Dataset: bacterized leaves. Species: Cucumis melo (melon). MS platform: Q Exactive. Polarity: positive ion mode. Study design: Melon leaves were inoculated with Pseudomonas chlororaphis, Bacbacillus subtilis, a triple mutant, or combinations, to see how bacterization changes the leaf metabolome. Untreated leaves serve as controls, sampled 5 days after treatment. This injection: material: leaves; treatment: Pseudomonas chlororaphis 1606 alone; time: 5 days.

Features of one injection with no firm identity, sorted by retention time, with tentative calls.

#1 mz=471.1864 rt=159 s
85.028	68 C4H5O2+
87.044	141 C4H7O2+
97.029	48 C5H5O2+
109.028	59 C6H5O2+
121.065	151 C8H9O+
127.039	74 C6H7O3+
137.096	511 C9H13O+
147.044	43 C9H7O2+
149.096	59 C10H13O+
177.128	48 C12H17O+
187.111	40 C13H15O+
207.066	85 C11H11O4+
223.133	999 C13H19O3+
427.195	78 C21H31O9+ (CO2 lost)
Result: Best ion formula, uncertain: C22H31O11+.

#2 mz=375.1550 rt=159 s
108.081	45 C7H10N+
138.091	54 C8H12NO+
148.039	362 C8H6NO2+
166.050	175 C8H8NO3+
166.086	154 C9H12NO2+
172.039	88 C10H6NO2+
190.050	72 C10H8NO3+
204.066	403 C11H10NO3+
255.113	162 C15H15N2O2+
273.123	195 C15H17N2O3+
283.108	201 C16H15N2O3+ (C3H8O3 lost)
301.118	999 C16H17N2O4+ (C3H6O2 lost)
319.129	141 C16H19N2O5+ (C3H4O lost)
343.129	130 C18H19N2O5+ (CH4O lost)
Result: Ion C19H23N2O6+, likely [M+H]+ of C19H22N2O6; structure open.

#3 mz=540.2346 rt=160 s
124.076	158 C7H10NO+
136.076	67 C8H10NO+
166.086	185 C9H12NO2+
172.039	210 C10H6NO2+
184.097	100 C9H14NO3+
190.050	199 C10H8NO3+
204.066	999 C11H10NO3+
297.124	104 C17H17N2O3+
301.117	86
313.118	198 C17H17N2O4+
325.118	712 C18H17N2O4+
343.129	375 C18H19N2O5+
466.198	216 C25H28N3O6+ (C3H6O2 lost)
508.209	385 C27H30N3O7+ (CH4O lost)
Result: Best ion formula, uncertain: C28H34N3O8+.

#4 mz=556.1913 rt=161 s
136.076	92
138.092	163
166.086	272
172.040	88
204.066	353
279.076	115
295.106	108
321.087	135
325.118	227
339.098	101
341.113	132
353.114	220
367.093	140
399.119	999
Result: By mass alone: 138.092 C8H12NO+, 136.076 C8H10NO+.

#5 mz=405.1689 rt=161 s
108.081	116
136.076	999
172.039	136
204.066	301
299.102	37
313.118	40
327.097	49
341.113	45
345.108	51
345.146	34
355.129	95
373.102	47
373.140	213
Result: By mass alone: 136.076 C8H10NO+, 108.081 C7H10N+. Often a marker: 136.076 (tyrosine immonium); isomers are possible.

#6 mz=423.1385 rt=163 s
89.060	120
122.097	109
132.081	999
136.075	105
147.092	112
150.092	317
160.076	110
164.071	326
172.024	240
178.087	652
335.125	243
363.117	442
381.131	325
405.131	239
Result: Precursor loses C2H4O2 to 363.117. By mass alone: 172.024 C6H6NO5+, 150.092 C9H12NO+, 147.092 C9H11N2+, 132.081 C9H10N+, 122.097 C8H12N+, 89.060 C4H9O2+.

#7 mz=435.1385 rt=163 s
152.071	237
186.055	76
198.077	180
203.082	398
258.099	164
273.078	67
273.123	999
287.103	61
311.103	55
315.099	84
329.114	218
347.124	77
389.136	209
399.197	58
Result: By mass alone: 152.071 C8H10NO2+. Candidate ion formulas, none certain: C20H23N2O9+, score 0.24.

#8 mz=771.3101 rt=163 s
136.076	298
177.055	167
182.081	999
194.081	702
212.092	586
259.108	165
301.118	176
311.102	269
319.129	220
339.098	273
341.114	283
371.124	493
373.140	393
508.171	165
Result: By mass alone: 136.076 C8H10NO+. Often a marker: 136.076 (tyrosine immonium); isomers are possible.

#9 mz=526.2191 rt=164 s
124.076	162 C7H10NO+
138.091	109 C8H12NO+
166.086	181 C9H12NO2+
168.066	151 C8H10NO3+
177.055	114 C10H9O3+
190.050	217 C10H8NO3+
204.066	230 C11H10NO3+
206.081	116 C11H12NO3+
297.123	150 C17H17N2O3+
323.103	128 C18H15N2O4+
325.118	999 C18H17N2O4+
329.115	105 C17H17N2O5+
343.130	191 C18H19N2O5+
494.190	302
Result: Ion C27H32N3O8+, likely [M+H]+ of C27H31N3O8; structure open.

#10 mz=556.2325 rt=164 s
138.091	519 C8H12NO+
166.086	915 C9H12NO2+
175.039	424 C10H7O3+
190.050	267 C10H8NO3+
204.066	912 C11H10NO3+
207.065	999 C11H11O4+
321.086	348 C18H13N2O4+
325.118	619 C18H17N2O4+
341.112	260 C18H17N2O5+
343.128	241 C18H19N2O5+
353.115	453 C19H17N2O5+
474.165	203 C26H24N3O6+ (C2H10O3 lost)
506.192	247 C27H28N3O7+ (CH6O2 lost)
524.202	260 C27H30N3O8+ (CH4O lost)
Result: Best ion formula, uncertain: C28H34N3O9+.

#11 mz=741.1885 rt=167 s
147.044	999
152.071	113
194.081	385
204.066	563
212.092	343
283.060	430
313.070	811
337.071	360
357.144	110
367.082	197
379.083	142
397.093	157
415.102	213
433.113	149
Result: By mass alone: 152.071 C8H10NO2+. Candidate ion formulas, none certain: C33H33N4O16+, score 0.10.

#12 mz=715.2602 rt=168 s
163.039	50 C9H7O3+
179.055	108 C6H11O6+
265.085	61 C17H13O3+
308.151	41
321.122	46 C17H18N2NaO3+
322.129	37
327.095	145
341.111	999 C16H18N2NaO5+
358.113	253 C15H20NO9+
359.122	955 C16H20N2NaO6+
379.125	224
380.134	839 C18H22NO8+
683.229	111
715.258	163 C35H40N4NaO11+ (precursor)
Result: Best ion formula, uncertain: C35H40N4NaO11+.

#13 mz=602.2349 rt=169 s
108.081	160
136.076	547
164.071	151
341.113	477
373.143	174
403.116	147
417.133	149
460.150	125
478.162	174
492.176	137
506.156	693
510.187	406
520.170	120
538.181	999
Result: By mass alone: 136.076 C8H10NO+, 108.081 C7H10N+. Often a marker: 136.076 (tyrosine immonium); isomers are possible. Candidate ion formulas, none certain: C29H36N3O11+, score 0.13.

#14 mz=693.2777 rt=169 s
146.060	36
166.086	57 C9H12NO2+
172.039	35
204.066	205 C11H10NO3+
255.113	53 C15H15N2O2+
259.107	444 C14H15N2O3+
273.123	66 C15H17N2O3+
283.108	44 C16H15N2O3+
301.118	941 C16H17N2O4+
319.129	999 C16H19N2O5+
325.119	70 C18H17N2O4+
337.139	136 C16H21N2O6+
371.124	63 C19H19N2O6+
504.176	49 C27H26N3O7+
Result: Ion C35H41N4O11+, likely [M+H]+ of C35H40N4O11; structure open.

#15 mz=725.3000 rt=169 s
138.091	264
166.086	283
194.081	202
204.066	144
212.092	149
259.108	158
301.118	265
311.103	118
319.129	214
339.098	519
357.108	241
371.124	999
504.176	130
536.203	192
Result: By mass alone: 138.091 C8H12NO+.

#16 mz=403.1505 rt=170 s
108.080	298 C7H10N+
136.076	999 C8H10NO+
138.091	538 C8H12NO+
166.086	837 C9H12NO2+
182.081	381 C9H12NO3+
220.061	510 C11H10NO4+
234.112	293 C13H16NO3+
283.108	488 C16H15N2O3+
311.102	910 C17H15N2O4+ (C3H8O3 lost)
315.132	315
325.119	266 C18H17N2O4+ (C2H6O3 lost)
339.097	409 C18H15N2O5+ (C2H8O2 lost)
343.129	469 C18H19N2O5+ (C2H4O2 lost)
371.125	439 C19H19N2O6+ (CH4O lost)
Result: Ion C20H23N2O7+, likely [M+H]+ of C20H22N2O7; structure open.

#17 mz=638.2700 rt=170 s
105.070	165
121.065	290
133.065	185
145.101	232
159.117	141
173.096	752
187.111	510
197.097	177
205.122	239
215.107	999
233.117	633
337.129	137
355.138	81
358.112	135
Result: By mass alone: 159.117 C12H15+, 145.101 C11H13+, 121.065 C8H9O+, 105.070 C8H9+.

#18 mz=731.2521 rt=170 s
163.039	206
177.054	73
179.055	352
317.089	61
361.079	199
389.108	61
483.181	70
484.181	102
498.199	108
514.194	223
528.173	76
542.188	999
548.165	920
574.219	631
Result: Candidate ion formulas, none certain: C32H47N2O13S2+, score 0.13.

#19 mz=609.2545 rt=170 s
119.049	76 C8H7O+
121.065	48 C8H9O+
147.044	100 C9H7O2+
175.039	392 C10H7O3+
207.065	999 C11H11O4+
351.108	46 C17H19O8+
369.118	53 C17H21O9+
Result: Ion C30H41O13+, likely [M+H]+ of C30H40O13; structure open.

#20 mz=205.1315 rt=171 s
91.054	31 C7H7+
93.070	142 C7H9+
121.065	309 C8H9O+ (C2H9N2Na lost)
145.102	43
159.117	40
178.120	732 C9H17NNaO+ (HCN lost)
205.132	999 C10H18N2NaO+ (precursor)
Result: Best ion formula, uncertain: C10H18N2NaO+.

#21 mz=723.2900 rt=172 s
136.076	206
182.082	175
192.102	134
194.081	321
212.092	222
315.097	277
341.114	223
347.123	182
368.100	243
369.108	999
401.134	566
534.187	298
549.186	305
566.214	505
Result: By mass alone: 136.076 C8H10NO+. Often a marker: 136.076 (tyrosine immonium); isomers are possible.

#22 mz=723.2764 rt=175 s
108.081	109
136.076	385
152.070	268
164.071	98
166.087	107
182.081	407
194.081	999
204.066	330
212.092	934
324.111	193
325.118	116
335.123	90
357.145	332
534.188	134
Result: By mass alone: 166.087 C9H12NO2+, 152.070 C8H10NO2+, 136.076 C8H10NO+, 108.081 C7H10N+. Often a marker: 136.076 (tyrosine immonium); isomers are possible. Candidate ion formulas, none certain: C37H43N2O13+, score 0.15.

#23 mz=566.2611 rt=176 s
145.028	32
147.044	163 C9H7O2+
147.117	41 C11H15+
163.039	999 C9H7O3+
181.049	60 C9H9O4+
189.127	144 C13H17O+
207.138	43 C13H19O2+
307.080	51 C15H15O7+
325.092	76 C15H17O8+
Result: Tentatively CC(=O)C=CC1=C(C)C(O)C(OC2OC(COC(=O)C=Cc3ccc(O)c(O)c3)C(O)C(O)C2O)CC1(C)C or a related isomer (C28H36O11, [M+NH4]+).
Candidates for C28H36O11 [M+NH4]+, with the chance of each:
  CC(=O)C=CC1=C(C)C(O)C(OC2OC(COC(=O)C=Cc3ccc(O)c(O)c3)C(O)C(O)C2O)CC1(C)C, p=27%
  CC1=CC(=O)CC(C)(C)C1(O)C=CC(C)OC1OC(COC(=O)C=Cc2ccc(O)c(O)c2)C(O)C(O)C1O, p=25%
  not listed, p=48%

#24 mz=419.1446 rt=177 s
239.082	90 C14H11N2O2+
267.077	103 C15H11N2O3+
271.108	246 C15H15N2O3+
281.092	86 C16H13N2O3+
285.087	86 C15H13N2O4+
295.071	168
299.102	451 C16H15N2O4+
312.074	152 C16H12N2O5+•
313.082	175 C16H13N2O5+
327.098	727 C17H15N2O5+ (C3H8O3 lost)
355.093	196 C18H15N2O6+ (C2H8O2 lost)
369.108	204 C19H17N2O6+ (CH6O2 lost)
387.119	999 C19H19N2O7+ (CH4O lost)
405.130	907 C19H21N2O8+ (CH2 lost)
Result: Best ion formula, uncertain: C20H23N2O8+.

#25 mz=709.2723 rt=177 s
166.086	39
172.039	151 C10H6NO2+
204.066	999 C11H10NO3+
230.105	31
271.107	31
272.115	33
287.102	41 C15H15N2O4+
300.110	72
318.121	93
325.118	140 C18H17N2O4+
339.098	61 C18H15N2O5+
343.129	33
357.145	88 C19H21N2O5+
Result: Best ion formula, uncertain: C35H41N4O12+.
Candidates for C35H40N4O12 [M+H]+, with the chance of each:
  COC(=O)C1C(=O)c2c([nH]c(Cc3[nH]c(C=O)c(C)c3CCO)c2C)C1c1[nH]c(CC2NC(=O)C(C(O)CO)=C2C(=O)O)c(C)c1CCC(=O)O (in silico), p=12%
  not listed, p=88%

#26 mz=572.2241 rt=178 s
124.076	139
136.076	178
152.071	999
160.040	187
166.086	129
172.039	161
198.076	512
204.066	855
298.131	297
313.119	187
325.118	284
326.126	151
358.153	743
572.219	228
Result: By mass alone: 152.071 C8H10NO2+, 136.076 C8H10NO+, 124.076 C7H10NO+. Often a marker: 136.076 (tyrosine immonium); isomers are possible. Candidate ion formulas, none certain: C28H34N3O10+, score 0.16.

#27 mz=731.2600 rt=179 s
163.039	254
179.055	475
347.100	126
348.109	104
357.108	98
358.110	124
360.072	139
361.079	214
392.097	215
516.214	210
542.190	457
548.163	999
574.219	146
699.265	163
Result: Candidate ion formulas, none certain: C42H39N2O10+, score 0.14.

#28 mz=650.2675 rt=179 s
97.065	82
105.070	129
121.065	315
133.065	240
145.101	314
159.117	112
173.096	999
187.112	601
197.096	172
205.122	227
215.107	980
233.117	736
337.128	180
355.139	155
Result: Candidate ion formulas, none certain: C28H44NO16+, score 0.68. Top candidate: [M+NH4]+ of C28H40O16. If C28H44NO16+: peaks explained: 355.139 C17H23O8+, 337.128 C17H21O7+, 233.117 C14H17O3+, 215.107 C14H15O2+, 205.122 C13H17O2+, 197.096 C14H13O+, 187.112 C13H15O+, 173.096 C12H13O+, 159.117 C12H15+, 145.101 C11H13+, 133.065 C9H9O+, 121.065 C8H9O+, 105.070 C8H9+, 97.065 C6H9O+.

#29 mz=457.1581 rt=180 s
349.117	36
361.080	186
365.111	98 C18H18N2NaO5+ (C3H8O3 lost)
375.093	71
393.106	892
397.137	80 C19H22N2NaO6+ (C2H4O2 lost)
411.117	60 C19H20N2NaO7+ (C2H6O lost)
425.132	999 C20H22N2NaO7+ (CH4O lost)
457.159	48 C21H26N2NaO8+ (precursor)
Result: Ion C21H26N2NaO8+, likely [M+Na]+ of C21H26N2O8; structure open. This ion alone may not settle the call.
